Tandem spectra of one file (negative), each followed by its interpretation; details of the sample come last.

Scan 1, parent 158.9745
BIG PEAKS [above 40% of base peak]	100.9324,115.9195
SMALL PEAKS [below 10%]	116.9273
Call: Reads as inorganic or metal-containing ion. Elutes at 6.7 min. Collision energy 30.

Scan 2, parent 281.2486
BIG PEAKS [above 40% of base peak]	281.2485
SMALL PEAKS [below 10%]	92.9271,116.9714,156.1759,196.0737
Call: Reads as inorganic or metal-containing ion. This scan alone may not settle the call. Elutes at 6.7 min. Collision energy 30.

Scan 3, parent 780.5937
BIG PEAKS [above 40% of base peak]	333.2801 [C22H37O2-]
MID-SIZE PEAKS [10-40%]	361.3111 [C24H41O2-],780.5916 [C45H83NO7P- (precursor)]
SMALL PEAKS [below 10%]	78.9578,335.2963,446.3033,464.3148 [C23H47NO6P-]
Call: A weak lead: PE O-40:4, C45H84NO7P, [M-H]-. Elutes at 6.7 min. Collision energy 30.

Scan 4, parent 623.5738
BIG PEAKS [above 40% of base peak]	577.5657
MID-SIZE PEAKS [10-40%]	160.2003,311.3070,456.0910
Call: Ion formula probably C38H75N2O4-. Elutes at 6.8 min. Collision energy 30.

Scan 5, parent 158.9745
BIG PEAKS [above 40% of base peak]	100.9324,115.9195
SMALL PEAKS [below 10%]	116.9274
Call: Reads as inorganic or metal-containing ion. Elutes at 6.8 min. Collision energy 30.

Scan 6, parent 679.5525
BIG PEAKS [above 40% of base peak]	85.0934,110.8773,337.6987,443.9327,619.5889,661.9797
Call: Reads as inorganic or metal-containing ion. Elutes at 6.8 min. Collision energy 30.

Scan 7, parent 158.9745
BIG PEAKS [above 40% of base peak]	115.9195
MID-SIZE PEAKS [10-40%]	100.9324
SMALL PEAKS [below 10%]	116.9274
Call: Reads as inorganic or metal-containing ion. Elutes at 6.8 min. Collision energy 30.

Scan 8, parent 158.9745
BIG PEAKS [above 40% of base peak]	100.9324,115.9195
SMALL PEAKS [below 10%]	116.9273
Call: Reads as inorganic or metal-containing ion. Elutes at 6.9 min. Collision energy 30.

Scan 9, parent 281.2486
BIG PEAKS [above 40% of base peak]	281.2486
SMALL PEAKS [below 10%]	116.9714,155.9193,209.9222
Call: Reads as inorganic or metal-containing ion. This scan alone may not settle the call. Elutes at 6.9 min. Collision energy 30.

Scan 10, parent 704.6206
BIG PEAKS [above 40% of base peak]	644.5997 [C42H78NO3- (C2H4O2 lost)]
MID-SIZE PEAKS [10-40%]	388.3596 [C26H46NO-],390.3748 [C26H48NO-]
SMALL PEAKS [below 10%]	235.2073 [C16H27O-],237.2227,261.2231,347.3321 [C24H43O-],364.3594 [C24H46NO-],406.3702,596.5780,612.5799,614.5902
Call: A weak lead: Cer 42:3;O2, C42H79NO3, [M+CH3COO]-. Elutes at 6.9 min. Collision energy 30.

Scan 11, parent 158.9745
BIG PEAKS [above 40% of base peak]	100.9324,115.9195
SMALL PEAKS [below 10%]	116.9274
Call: Reads as inorganic or metal-containing ion. Elutes at 6.9 min. Collision energy 30.

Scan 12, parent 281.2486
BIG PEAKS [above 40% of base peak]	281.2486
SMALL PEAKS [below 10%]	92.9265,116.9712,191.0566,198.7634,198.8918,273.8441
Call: Ion formula C18H33O2-; adduct and structure open. Possibly formed in the source. Elutes at 6.9 min. Collision energy 30.

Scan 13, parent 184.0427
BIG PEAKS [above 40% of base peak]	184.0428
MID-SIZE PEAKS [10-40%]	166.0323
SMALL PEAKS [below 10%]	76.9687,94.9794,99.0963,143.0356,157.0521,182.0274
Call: Losses from the precursor: H2O to 166.0323. Elutes at 6.9 min. Collision energy 30.

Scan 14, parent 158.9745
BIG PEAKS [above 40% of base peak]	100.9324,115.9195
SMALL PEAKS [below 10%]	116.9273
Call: Reads as inorganic or metal-containing ion. Elutes at 6.9 min. Collision energy 30.

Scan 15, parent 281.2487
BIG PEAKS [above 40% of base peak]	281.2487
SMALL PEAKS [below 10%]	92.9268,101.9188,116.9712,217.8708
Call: Reads as inorganic or metal-containing ion. This scan alone may not settle the call. Elutes at 7.0 min. Collision energy 30.

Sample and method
Source: Homo sapiens
Acquired on: Thermo Q Exactive HF hybrid Orbitrap
This injection: material: iPSC-derived cardiomyocytes; method: reversed phase C18, negative mode; time: 6 days; genotype: HADHA knockout; mass range: lowmz; treatment: fatty acid supplementation
Title: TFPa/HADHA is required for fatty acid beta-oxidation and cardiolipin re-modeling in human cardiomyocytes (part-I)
